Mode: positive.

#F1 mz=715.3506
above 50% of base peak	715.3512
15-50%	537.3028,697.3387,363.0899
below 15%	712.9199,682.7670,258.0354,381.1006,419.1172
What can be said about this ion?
Ion formula probably C33H56NaO15+. Another ion of the same compound would help confirm this. RT 5.5 min.
Fragment ions: 363.0899 = C12H20NaO11+; 381.1006 = C12H22NaO12+; 537.3028 = C27H46NaO9+ (C6H10O6 lost); 697.3387 = C33H54NaO14+ (H2O lost); 715.3512 = C33H56NaO15+ (precursor)

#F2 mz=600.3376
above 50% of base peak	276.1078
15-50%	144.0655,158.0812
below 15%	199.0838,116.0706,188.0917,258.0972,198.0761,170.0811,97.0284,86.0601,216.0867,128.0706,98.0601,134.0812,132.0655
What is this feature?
Ion formula probably C30H50NO11+. RT 5.6 min.
Fragment ions: 116.0706 = C5H10NO2+; 144.0655 = C6H10NO3+; 158.0812 = C7H12NO3+; 170.0811 = C8H12NO3+; 188.0917 = C8H14NO4+; 198.0761 = C9H12NO4+; 199.0838 = C9H13NO4+•; 258.0972 = C11H16NO6+; 276.1078 = C11H18NO7+

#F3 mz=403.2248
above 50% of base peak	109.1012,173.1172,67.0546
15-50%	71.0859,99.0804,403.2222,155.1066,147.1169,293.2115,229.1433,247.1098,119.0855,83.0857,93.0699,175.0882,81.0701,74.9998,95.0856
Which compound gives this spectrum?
Small ions: 173.1172 C9H17O3+, 155.1066 C9H15O2+, 119.0855 C9H11+, 109.1012 C8H13+, 99.0804 C6H11O+, 95.0856 C7H11+, 93.0699 C7H9+, 83.0857 C6H11+, 81.0701 C6H9+, 71.0859 C5H11+, 67.0546 C5H7+. Candidate ion formulas, none certain: C20H36O6P+, score 0.14. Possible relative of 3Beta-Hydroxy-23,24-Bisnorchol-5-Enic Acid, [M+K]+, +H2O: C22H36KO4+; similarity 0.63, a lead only. RT 5.4 min.

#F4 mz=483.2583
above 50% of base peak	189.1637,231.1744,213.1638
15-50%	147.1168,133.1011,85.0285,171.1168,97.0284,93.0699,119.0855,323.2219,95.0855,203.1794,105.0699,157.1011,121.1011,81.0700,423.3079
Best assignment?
Ion formula probably C25H39O9+. RT 5.1 min.
Fragment ions: 81.0700 = C6H9+; 85.0285 = C4H5O2+; 93.0699 = C7H9+; 95.0855 = C7H11+; 97.0284 = C5H5O2+; 105.0699 = C8H9+; 119.0855 = C9H11+; 157.1011 = C12H13+; 171.1168 = C13H15+; 189.1637 = C14H21+; 203.1794 = C15H23+; 213.1638 = C16H21+; 231.1744 = C16H23O+; 323.2219 = C19H31O4+ (C6H8O5 lost)

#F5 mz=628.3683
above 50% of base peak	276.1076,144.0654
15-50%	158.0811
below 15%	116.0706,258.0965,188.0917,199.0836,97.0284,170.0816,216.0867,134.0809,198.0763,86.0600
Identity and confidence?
Candidate ion formulas, none certain: C32H54NO11+, score 0.70. Under C32H54NO11+: peaks explained: 276.1076 C11H18NO7+, 258.0965 C11H16NO6+, 188.0917 C8H14NO4+, 158.0811 C7H12NO3+, 97.0284 C5H5O2+. RT 6.0 min.

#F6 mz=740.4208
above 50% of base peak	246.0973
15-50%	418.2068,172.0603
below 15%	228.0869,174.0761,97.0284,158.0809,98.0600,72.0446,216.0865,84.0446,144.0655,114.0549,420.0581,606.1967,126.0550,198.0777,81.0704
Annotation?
Ion formula probably C38H62NO13+. RT 5.7 min.
Fragment ions: 72.0446 = C3H6NO+; 81.0704 = C6H9+; 84.0446 = C4H6NO+; 97.0284 = C5H5O2+; 98.0600 = C5H8NO+; 114.0549 = C5H8NO2+; 126.0550 = C6H8NO2+; 144.0655 = C6H10NO3+; 158.0809 = C7H12NO3+; 172.0603 = C7H10NO4+; 174.0761 = C7H12NO4+; 216.0865 = C9H14NO5+; 228.0869 = C10H14NO5+; 246.0973 = C10H16NO6+; 418.2068 = C19H32NO9+

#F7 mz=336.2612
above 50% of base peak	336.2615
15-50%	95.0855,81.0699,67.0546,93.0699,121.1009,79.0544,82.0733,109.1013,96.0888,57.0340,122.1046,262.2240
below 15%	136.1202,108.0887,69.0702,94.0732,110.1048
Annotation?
Ion formula C21H35O3+; adduct and structure open. What was isolated is the M+1 isotope of that ion. RT 6.0 min.

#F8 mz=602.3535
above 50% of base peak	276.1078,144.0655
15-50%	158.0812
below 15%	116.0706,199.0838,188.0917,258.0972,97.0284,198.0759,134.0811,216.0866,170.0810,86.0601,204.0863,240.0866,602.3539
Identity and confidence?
Small ions: 158.0812 C7H12NO3+, 144.0655 C6H10NO3+, 116.0706 C5H10NO2+. RT 5.8 min.

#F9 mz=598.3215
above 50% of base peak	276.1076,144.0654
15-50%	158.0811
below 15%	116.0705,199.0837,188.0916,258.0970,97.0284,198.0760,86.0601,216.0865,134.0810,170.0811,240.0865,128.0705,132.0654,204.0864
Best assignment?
Ion formula probably C30H48NO11+. Another ion of the same compound would help confirm this. RT 5.3 min.
Fragment ions: 97.0284 = C5H5O2+; 116.0705 = C5H10NO2+; 144.0654 = C6H10NO3+; 158.0811 = C7H12NO3+; 188.0916 = C8H14NO4+; 198.0760 = C9H12NO4+; 258.0970 = C11H16NO6+; 276.1076 = C11H18NO7+

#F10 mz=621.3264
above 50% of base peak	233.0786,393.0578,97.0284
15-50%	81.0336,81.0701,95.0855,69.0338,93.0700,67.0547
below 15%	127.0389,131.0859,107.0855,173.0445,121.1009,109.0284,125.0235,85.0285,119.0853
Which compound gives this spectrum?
Ion formula probably C33H49O11+. RT 6.0 min.
Fragment ions: 67.0547 = C5H7+; 69.0338 = C4H5O+; 81.0336 = C5H5O+; 81.0701 = C6H9+; 85.0285 = C4H5O2+; 93.0700 = C7H9+; 95.0855 = C7H11+; 97.0284 = C5H5O2+; 107.0855 = C8H11+; 109.0284 = C6H5O2+; 119.0853 = C9H11+; 125.0235 = C6H5O3+; 127.0389 = C6H7O3+; 173.0445 = C7H9O5+

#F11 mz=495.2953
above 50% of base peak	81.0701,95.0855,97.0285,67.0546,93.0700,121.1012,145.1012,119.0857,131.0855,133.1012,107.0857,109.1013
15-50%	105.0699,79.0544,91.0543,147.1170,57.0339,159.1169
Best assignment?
Ion formula probably C27H43O8+. RT 5.5 min.
Fragment ions: 57.0339 = C3H5O+; 67.0546 = C5H7+; 79.0544 = C6H7+; 81.0701 = C6H9+; 91.0543 = C7H7+; 93.0700 = C7H9+; 95.0855 = C7H11+; 97.0285 = C5H5O2+; 105.0699 = C8H9+; 107.0857 = C8H11+; 109.1013 = C8H13+; 119.0857 = C9H11+; 159.1169 = C12H15+

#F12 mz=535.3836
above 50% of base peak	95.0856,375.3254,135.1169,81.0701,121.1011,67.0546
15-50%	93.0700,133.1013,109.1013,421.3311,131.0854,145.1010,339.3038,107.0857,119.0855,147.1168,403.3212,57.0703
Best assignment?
Candidate ion formulas, none certain: C28H55O9+, score 0.83. The first would be C28H54O9 as [M+H]+. Under C28H55O9+: fragment formulas: 421.3311 C26H45O4+, 403.3212 C26H43O3+, 375.3254 C25H43O2+, 339.3038 C25H39+, 119.0855 C9H11+, 109.1013 C8H13+, 107.0857 C8H11+, 95.0856 C7H11+, 93.0700 C7H9+, 81.0701 C6H9+, 67.0546 C5H7+, 57.0703 C4H9+. RT 5.3 min.

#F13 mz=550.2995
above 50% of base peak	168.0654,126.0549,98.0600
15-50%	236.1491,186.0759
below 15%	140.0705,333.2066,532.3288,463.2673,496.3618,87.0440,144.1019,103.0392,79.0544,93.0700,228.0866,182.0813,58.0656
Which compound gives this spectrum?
Small ions: 168.0654 C8H10NO3+, 140.0705 C7H10NO2+, 126.0549 C6H8NO2+, 98.0600 C5H8NO+. Candidate ion formulas, none certain: C29H44NO9+, score 0.11. RT 5.3 min.

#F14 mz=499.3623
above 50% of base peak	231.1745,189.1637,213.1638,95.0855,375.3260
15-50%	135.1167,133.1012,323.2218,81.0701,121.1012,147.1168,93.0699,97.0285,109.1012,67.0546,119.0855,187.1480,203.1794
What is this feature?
Candidate ion formulas, none certain: C28H51O7+, score 0.86. The first would be C28H50O7 as [M+H]+. Under C28H51O7+: fragment formulas: 375.3260 C25H43O2+, 323.2218 C19H31O4+, 231.1745 C16H23O+, 213.1638 C16H21+, 203.1794 C15H23+, 189.1637 C14H21+, 187.1480 C14H19+, 119.0855 C9H11+, 109.1012 C8H13+, 97.0285 C5H5O2+, 95.0855 C7H11+, 93.0699 C7H9+, 81.0701 C6H9+, 67.0546 C5H7+. RT 5.3 min.

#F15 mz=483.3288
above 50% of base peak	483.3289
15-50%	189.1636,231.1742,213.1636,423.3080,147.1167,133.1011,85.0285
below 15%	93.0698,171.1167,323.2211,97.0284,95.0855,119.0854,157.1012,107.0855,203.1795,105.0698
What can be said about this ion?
Precursor loses C2H4O2 to 423.3080. Small ions: 171.1167 C13H15+, 157.1012 C12H13+, 119.0854 C9H11+, 107.0855 C8H11+, 105.0698 C8H9+, 97.0284 C5H5O2+, 95.0855 C7H11+, 93.0698 C7H9+, 85.0285 C4H5O2+. Candidate ion formulas, none certain: C31H47O2S+, score 0.24; C25H48NaO7+, score 0.09. RT 5.2 min.

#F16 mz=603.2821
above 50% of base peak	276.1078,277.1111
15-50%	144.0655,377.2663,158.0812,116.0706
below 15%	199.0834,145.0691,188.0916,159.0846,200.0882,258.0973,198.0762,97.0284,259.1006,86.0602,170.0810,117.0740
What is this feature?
Ion formula probably C27H48NaO11S+. Another ion of the same compound would help confirm this. Some main peaks are unassigned, so the spectrum may be mixed. RT 5.9 min.

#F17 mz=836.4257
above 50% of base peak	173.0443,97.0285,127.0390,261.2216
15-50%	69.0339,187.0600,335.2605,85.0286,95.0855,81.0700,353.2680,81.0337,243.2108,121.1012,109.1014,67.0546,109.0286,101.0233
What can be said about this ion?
Small ions: 173.0443 C7H9O5+, 127.0390 C6H7O3+, 109.1014 C8H13+, 109.0286 C6H5O2+, 101.0233 C4H5O3+, 97.0285 C5H5O2+, 95.0855 C7H11+, 85.0286 C4H5O2+, 81.0700 C6H9+, 81.0337 C5H5O+, 69.0339 C4H5O+, 67.0546 C5H7+. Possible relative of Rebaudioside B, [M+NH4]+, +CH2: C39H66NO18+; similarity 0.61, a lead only. RT 5.5 min.

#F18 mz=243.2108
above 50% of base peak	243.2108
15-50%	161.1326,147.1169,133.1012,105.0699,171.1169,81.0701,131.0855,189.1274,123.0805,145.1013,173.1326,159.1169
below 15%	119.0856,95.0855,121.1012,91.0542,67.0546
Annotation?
Ion formula probably C18H27+. RT 5.7 min.
Fragment ions: 67.0546 = C5H7+ (C13H20 lost); 81.0701 = C6H9+ (C12H18 lost); 91.0542 = C7H7+ (C11H20 lost); 95.0855 = C7H11+ (C11H16 lost); 105.0699 = C8H9+ (C10H18 lost); 119.0856 = C9H11+ (C9H16 lost); 159.1169 = C12H15+ (C6H12 lost); 161.1326 = C12H17+ (C6H10 lost); 171.1169 = C13H15+ (C5H12 lost); 173.1326 = C13H17+ (C5H10 lost); 243.2108 = C18H27+ (precursor)

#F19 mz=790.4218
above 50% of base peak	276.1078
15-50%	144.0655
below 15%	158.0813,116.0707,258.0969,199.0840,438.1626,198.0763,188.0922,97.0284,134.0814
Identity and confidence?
Ion formula probably C38H64NO16+. RT 5.6 min.
Fragment ions: 158.0813 = C7H12NO3+; 258.0969 = C11H16NO6+; 276.1078 = C11H18NO7+

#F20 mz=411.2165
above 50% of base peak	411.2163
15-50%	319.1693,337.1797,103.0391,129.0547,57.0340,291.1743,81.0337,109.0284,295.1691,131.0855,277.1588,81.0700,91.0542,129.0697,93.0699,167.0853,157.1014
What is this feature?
Ion formula probably C25H31O5+. RT 5.9 min.
Fragment ions: 57.0340 = C3H5O+; 81.0337 = C5H5O+; 81.0700 = C6H9+; 91.0542 = C7H7+; 93.0699 = C7H9+; 103.0391 = C4H7O3+; 109.0284 = C6H5O2+; 129.0547 = C6H9O3+; 129.0697 = C10H9+; 157.1014 = C12H13+; 167.0853 = C13H11+; 277.1588 = C20H21O+ (C5H10O4 lost); 291.1743 = C21H23O+ (C4H8O4 lost); 295.1691 = C20H23O2+ (C5H8O3 lost); 319.1693 = C22H23O2+ (C3H8O3 lost); 337.1797 = C22H25O3+ (C3H6O2 lost); 411.2163 = C25H31O5+ (precursor)

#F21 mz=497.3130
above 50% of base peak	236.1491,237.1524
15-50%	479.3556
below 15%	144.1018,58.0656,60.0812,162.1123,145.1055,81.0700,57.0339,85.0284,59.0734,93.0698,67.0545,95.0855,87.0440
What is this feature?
Small ions: 144.1018 C7H14NO2+, 60.0812 C3H10N+, 58.0656 C3H8N+. RT 6.0 min.

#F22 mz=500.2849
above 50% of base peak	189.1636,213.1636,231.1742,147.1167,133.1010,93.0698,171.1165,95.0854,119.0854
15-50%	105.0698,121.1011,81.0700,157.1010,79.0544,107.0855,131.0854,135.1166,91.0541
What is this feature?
C25H42NO9+; most likely C25H38O9 as [M+NH4]+. No structure assigned. RT 5.2 min.
Fragment ions: 79.0544 = C6H7+; 81.0700 = C6H9+; 91.0541 = C7H7+; 93.0698 = C7H9+; 95.0854 = C7H11+; 105.0698 = C8H9+; 107.0855 = C8H11+; 119.0854 = C9H11+; 157.1010 = C12H13+; 171.1165 = C13H15+; 189.1636 = C14H21+; 213.1636 = C16H21+; 231.1742 = C16H23O+

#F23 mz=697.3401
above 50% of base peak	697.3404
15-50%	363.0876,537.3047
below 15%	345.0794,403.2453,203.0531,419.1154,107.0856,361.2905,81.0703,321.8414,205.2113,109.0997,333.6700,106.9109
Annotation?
Ion formula probably C33H54NaO14+. RT 5.5 min.
Fragment ions: 81.0703 = C6H9+; 107.0856 = C8H11+; 203.0531 = C6H12NaO6+; 345.0794 = C12H18NaO10+; 403.2453 = C22H36NaO5+; 419.1154 = C15H24NaO12+; 697.3404 = C33H54NaO14+ (precursor)

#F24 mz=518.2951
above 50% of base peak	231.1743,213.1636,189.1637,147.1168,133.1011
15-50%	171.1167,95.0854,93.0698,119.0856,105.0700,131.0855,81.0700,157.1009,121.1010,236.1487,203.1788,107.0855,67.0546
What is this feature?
Ion formula probably C25H44NO10+. RT 5.2 min.
Fragment ions: 67.0546 = C5H7+; 81.0700 = C6H9+; 93.0698 = C7H9+; 95.0854 = C7H11+; 105.0700 = C8H9+; 107.0855 = C8H11+; 119.0856 = C9H11+; 157.1009 = C12H13+; 171.1167 = C13H15+; 189.1637 = C14H21+; 203.1788 = C15H23+; 213.1636 = C16H21+; 231.1743 = C16H23O+; 236.1487 = C10H22NO5+

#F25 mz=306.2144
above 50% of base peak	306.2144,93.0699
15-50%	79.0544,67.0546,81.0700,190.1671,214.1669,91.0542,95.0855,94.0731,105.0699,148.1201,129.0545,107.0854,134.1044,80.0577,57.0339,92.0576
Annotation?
Ion formula C19H29O3+; adduct and structure open. What was isolated is the M+1 isotope of that ion. RT 6.1 min.

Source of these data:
Source given for the study: environmental samples
Instrument: Q Exactive
Sample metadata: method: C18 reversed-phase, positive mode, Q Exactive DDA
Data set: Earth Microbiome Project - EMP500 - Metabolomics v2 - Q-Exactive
